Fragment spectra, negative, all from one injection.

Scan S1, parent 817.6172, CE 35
strong (>30%): 817.6159 [C49H85O9- precursor]
medium (5-30%): 281.2468 [C18H33O2-] 255.2314 [C16H31O2-] 225.1119 [C12H17O4-] 112.9849 555.3865 [C31H55O8-] 197.1172 [C11H17O3-] 553.3718 [C31H53O8-] 579.3861 [C33H55O8-] 243.1220 [C12H19O5-] 99.0081 [C4H3O3-] 744.3801 207.1008 [C12H15O3-] 400.1023 772.6524
weak (<5%): 470.5610 294.8543 300.8413 368.2093 255.2482 188.1119 229.1247 148.1513 176.8198 102.8906 187.1238 136.9404 105.9609 100.0017
Call: Best ion formula, uncertain: C49H85O9-. RT = 416 s

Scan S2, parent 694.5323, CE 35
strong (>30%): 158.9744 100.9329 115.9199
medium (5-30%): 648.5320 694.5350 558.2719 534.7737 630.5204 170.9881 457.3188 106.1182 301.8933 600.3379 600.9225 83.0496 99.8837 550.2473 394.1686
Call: Likely inorganic or metal-containing ion. Confidence 0.80. The spectrum may be mixed. RT = 416 s

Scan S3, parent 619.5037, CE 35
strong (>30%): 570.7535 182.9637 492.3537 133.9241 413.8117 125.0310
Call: Likely inorganic or metal-containing ion. Confidence 0.65. RT = 416 s

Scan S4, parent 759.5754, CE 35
strong (>30%): 125.0963 [C8H13O-] 759.5740 [C46H79O8- precursor] 279.2315 [C18H31O2-] 523.3621 [C30H51O7-] 253.2158 [C16H29O2-] 187.0965 [C9H15O4-] 497.3469 [C28H49O7-]
medium (5-30%): 261.1330 [C12H21O6-] 281.2475 [C18H33O2-] 243.1221 [C12H19O5-] 703.3611 555.8380 609.0289 205.2015 455.7570 623.0447 544.2941 234.9252 215.2166 149.9927 114.1483 111.0530 105.0519
Call: Best ion formula, uncertain: C46H79O8-. RT = 418 s

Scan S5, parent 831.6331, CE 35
strong (>30%): 831.6319 [C50H87O9- precursor] 281.2468 [C18H33O2-]
medium (5-30%): 567.3871 [C32H55O8-] 167.1066 [C10H15O2-] 112.9847 125.0962 [C8H13O-] 785.5889 [C48H81O8- (loss of C2H6O)]
weak (<5%): 185.1169 [C10H17O3-] 703.5649 139.1121 [C9H15O-] 633.5530 [C44H73O2-] 255.2307 [C16H31O2-] 592.4949 404.2674 395.0225 282.0081 326.8751 203.8128 182.9415 121.9937 93.9399 102.8853 98.8967 101.0342
Call: Best ion formula, uncertain: C50H87O9-. RT = 419 s

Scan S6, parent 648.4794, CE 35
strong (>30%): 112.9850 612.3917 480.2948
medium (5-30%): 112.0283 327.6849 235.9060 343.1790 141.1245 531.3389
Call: Best ion formula, uncertain: C36H67NNaO7-. This ion alone may not settle the call. Much of the strong signal is not assigned to this ion. The spectrum may be mixed. RT = 419 s

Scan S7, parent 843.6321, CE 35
strong (>30%): 843.6312 [C51H87O9- precursor]
medium (5-30%): 281.2472 [C18H33O2-] 579.3889 [C33H55O8-] 581.4018 [C33H57O8-] 197.1169 [C11H17O3-] 225.1119 [C12H17O4-] 243.1226 [C12H19O5-]
weak (<5%): 187.9644 306.6707 221.0048 123.9558 138.0910 134.1730 120.9110 115.9200
Call: Best ion formula, uncertain: C51H87O9-. RT = 419 s

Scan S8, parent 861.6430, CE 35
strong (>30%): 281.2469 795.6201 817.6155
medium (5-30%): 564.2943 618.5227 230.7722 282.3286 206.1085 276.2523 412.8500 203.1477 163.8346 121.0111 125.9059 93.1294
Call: Best ion formula, uncertain: C51H89O10-. This ion alone may not settle the call. RT = 419 s

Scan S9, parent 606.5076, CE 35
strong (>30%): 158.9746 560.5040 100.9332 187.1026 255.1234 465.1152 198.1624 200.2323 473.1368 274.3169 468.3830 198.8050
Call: Best ion formula, uncertain: C37H68NO5-. Much of the strong signal is not assigned to this ion. The spectrum may be mixed. RT = 419 s

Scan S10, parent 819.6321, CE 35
strong (>30%): 819.6314 [C49H87O9- precursor] 281.2468 [C18H33O2-]
medium (5-30%): 555.3873 [C31H55O8-] 155.1067 [C9H15O2-] 217.1067 [C10H17O5-] 171.1016 [C9H15O3-] 199.0964 [C10H15O4-]
weak (<5%): 273.1328 [C13H21O6-] 291.1431 [C13H23O7-] 759.5985 91.0727 91.0695 255.2323 [C16H31O2-] 537.3744
Call: Best ion formula, uncertain: C49H87O9-. RT = 420 s

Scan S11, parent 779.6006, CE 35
strong (>30%): 779.6007 [C46H83O9- precursor]
medium (5-30%): 255.2313 [C16H31O2-] 141.0911 [C8H13O2-] 281.2469 [C18H33O2-] 185.0806 [C9H13O4-] 541.3719 [C30H53O8-] 515.3561 [C28H51O8-]
weak (<5%): 733.5571 [C44H77O8- (loss of C2H6O)] 497.3441 [C28H49O7-] 253.2153 [C16H29O2-] 759.4919 543.5811 [C39H75-] 277.1275 [C12H21O7-] 125.0964 [C8H13O-] 123.0809 [C8H11O-] 252.9048 583.9691 310.2127 253.8963 236.7333 180.0835 97.0651 [C6H9O-] 100.0607
Call: Best ion formula, uncertain: C46H83O9-. RT = 420 s

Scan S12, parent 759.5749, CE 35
strong (>30%): 759.5734 [C46H79O8- precursor] 125.0963 [C8H13O-] 279.2317 [C18H31O2-] 523.3624 [C30H51O7-] 253.2158 [C16H29O2-]
medium (5-30%): 497.3456 [C28H49O7-] 187.0965 [C9H15O4-] 648.7872 627.5181 [C37H71O7-] 339.3930 445.0178 374.9758 278.9540 386.8069 590.8766 226.0535 170.1141 116.0107 112.9229 90.1000
Call: Best ion formula, uncertain: C46H79O8-. RT = 421 s

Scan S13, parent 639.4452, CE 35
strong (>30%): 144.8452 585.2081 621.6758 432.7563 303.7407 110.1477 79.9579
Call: Best ion formula, uncertain: C36H63O9-. A better scan would help confirm this. Much of the strong signal is not assigned to this ion. RT = 421 s

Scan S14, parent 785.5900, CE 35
strong (>30%): 523.3614 [C30H51O7-] 279.2315 [C18H31O2-] 785.5883 [C48H81O8- precursor] 125.0963 [C8H13O-]
medium (5-30%): 187.0968 [C9H15O4-] 525.3776 [C30H53O7-] 604.3358 707.3221 217.9352 734.9362 286.8574 304.2606 356.6542 261.1327 [C12H21O6-] 339.2097 [C26H27-] 358.7391 174.7873 229.1467 118.0463 138.1132 116.0413 111.0837 108.9061 104.8925 97.8533
Call: Best ion formula, uncertain: C48H81O8-. RT = 421 s

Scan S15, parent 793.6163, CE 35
strong (>30%): 155.1066 [C9H15O2-] 255.2312 [C16H31O2-] 281.2468 [C18H33O2-] 217.1068 [C10H17O5-] 530.3762 199.0963 [C10H15O4-] 282.2504 529.3720 [C29H53O8-] 256.2346 556.3907 171.1016 [C9H15O3-]
medium (5-30%): 291.1435 [C13H23O7-] 273.1320 [C13H21O6-] 748.5795 156.1102 397.6696 549.9177 357.8387 345.1022 392.1467 222.9169 393.1665 182.0115 278.9465 148.9383 188.0411 138.9386 153.0915 [C9H13O2-] 146.8723 109.0890 94.8581
weak (<5%): 92.9272
Call: Best ion formula, uncertain: C47H85O9-. RT = 421 s

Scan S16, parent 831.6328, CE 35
strong (>30%): 831.6313 [C50H87O9- precursor] 281.2470 [C18H33O2-]
medium (5-30%): 279.2314 [C18H31O2-] 785.5920 [C48H81O8- (loss of C2H6O)] 567.3877 [C32H55O8-] 523.3625 [C30H51O7-] 125.0963 [C8H13O-] 167.1069 [C10H15O2-] 112.9848 812.3511 288.3383 211.0968 [C11H15O4-]
weak (<5%): 581.6519 180.9781 185.1169 [C10H17O3-] 514.4562 688.8597 551.1571 114.0122 151.9397 203.0867 [C16H11-] 98.9145 101.0602 [C5H9O2-]
Call: Best ion formula, uncertain: C50H87O9-. RT = 422 s

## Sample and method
Organism or sample type: Homo sapiens
MS platform: Obitrap ID-X Tribrid
Sample: decomposition stage: Fresh; time: 2-10 days (fresh, pre-placement); method: HILIC, negative ESI, metabolomics; clinical group: deceased body donor; material: tibial bone
Project: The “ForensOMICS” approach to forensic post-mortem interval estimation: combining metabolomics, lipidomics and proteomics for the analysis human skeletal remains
